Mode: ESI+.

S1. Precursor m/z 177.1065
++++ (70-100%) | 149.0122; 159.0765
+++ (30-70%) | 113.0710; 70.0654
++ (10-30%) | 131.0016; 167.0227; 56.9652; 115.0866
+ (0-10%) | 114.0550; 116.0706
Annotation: Ion formula C6H14N3O3+; adduct and structure open. Likely class: Carboxylic acids and derivatives. What was isolated is the M+1 isotope of that ion. Retention time: 0.3 min.

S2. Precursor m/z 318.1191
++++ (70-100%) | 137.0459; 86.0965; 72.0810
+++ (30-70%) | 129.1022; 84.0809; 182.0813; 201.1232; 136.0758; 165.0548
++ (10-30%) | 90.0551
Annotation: By mass alone: 137.0459 C5H5N4O+, 136.0758 C8H10NO+, 129.1022 C6H13N2O+, 90.0551 C3H8NO2+, 86.0965 C5H12N+, 84.0809 C5H10N+, 72.0810 C4H10N+. Often a marker: 136.0758 (tyrosine immonium), 86.0965 (leucine or isoleucine immonium), 84.0809 (lysine or pipecolate immonium); isomers are possible. Tentative formulas, best first: C14H24NO3S2+ 0.19. Retention time: 0.4 min.

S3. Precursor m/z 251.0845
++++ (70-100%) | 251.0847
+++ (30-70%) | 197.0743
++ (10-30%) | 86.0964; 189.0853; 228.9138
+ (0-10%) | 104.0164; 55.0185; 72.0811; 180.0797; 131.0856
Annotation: Ion formula C12H15N2O2S+; adduct and structure open. A better scan would help confirm this. Retention time: 2.5 min.

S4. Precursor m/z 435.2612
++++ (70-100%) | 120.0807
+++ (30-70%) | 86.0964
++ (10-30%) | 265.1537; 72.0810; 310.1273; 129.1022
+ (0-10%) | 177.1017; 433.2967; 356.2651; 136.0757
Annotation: By mass alone: 136.0757 C8H10NO+, 129.1022 C6H13N2O+, 120.0807 C8H10N+, 86.0964 C5H12N+, 72.0810 C4H10N+. Often a marker: 120.0807 (phenylalanine immonium), 86.0964 (leucine or isoleucine immonium); isomers are possible. Retention time: 3.3 min.

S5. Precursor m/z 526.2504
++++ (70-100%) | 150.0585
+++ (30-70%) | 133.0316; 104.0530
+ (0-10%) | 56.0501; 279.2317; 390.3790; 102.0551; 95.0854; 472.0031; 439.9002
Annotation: By mass alone: 56.0501 C3H6N+. Tentative formulas, best first: C23H44NO8S2+ 0.10. Retention time: 3.6 min.

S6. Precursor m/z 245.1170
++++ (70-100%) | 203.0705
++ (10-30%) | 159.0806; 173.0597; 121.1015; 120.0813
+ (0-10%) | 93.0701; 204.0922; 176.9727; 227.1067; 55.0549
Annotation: Losses from the precursor: C3H6 to 203.0705. By mass alone: 121.1015 C9H13+, 93.0701 C7H9+. Tentative formulas, best first: C15H17O3+ 0.95. Retention time: 3.7 min.

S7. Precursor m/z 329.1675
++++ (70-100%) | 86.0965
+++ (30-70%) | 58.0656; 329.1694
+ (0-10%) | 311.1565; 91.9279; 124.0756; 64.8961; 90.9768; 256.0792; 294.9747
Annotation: Ion C19H25N2OS+, likely [M+H]+ of C19H24N2OS; structure open. Likely class: Benzothiazines. Retention time: 3.9 min.
Structure candidates for C19H24N2OS [M+H]+, most likely first: 1-[10-[3-(dimethylamino)propyl]phenothiazin-2-yl]ethanol, CC(O)c1ccc2c(c1)N(CCCN(C)C)c1ccccc1S2 (0.10) | 1-[10-[3-(dimethylamino)propyl]phenothiazin-3-yl]ethanol, CC(O)c1ccc2c(c1)Sc1ccccc1N2CCCN(C)C (0.05) | Levomepromazine, COc1ccc2c(c1)N(CC(C)CN(C)C)c1ccccc1S2 (0.03) | not listed (0.82)

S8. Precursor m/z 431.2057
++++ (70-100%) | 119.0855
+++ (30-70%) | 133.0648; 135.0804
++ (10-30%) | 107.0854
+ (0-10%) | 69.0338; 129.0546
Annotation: Tentative composition C24H31O7+. Retention time: 5.5 min.

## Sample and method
Source: Mus musculus
Instrument: Q Exactive
Preparation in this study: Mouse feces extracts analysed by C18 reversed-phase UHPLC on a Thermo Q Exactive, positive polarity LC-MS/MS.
This injection: medium: high-fat diet; material: feces; genotype: Fpr1 knockout
Dataset: SEED - Fpr1
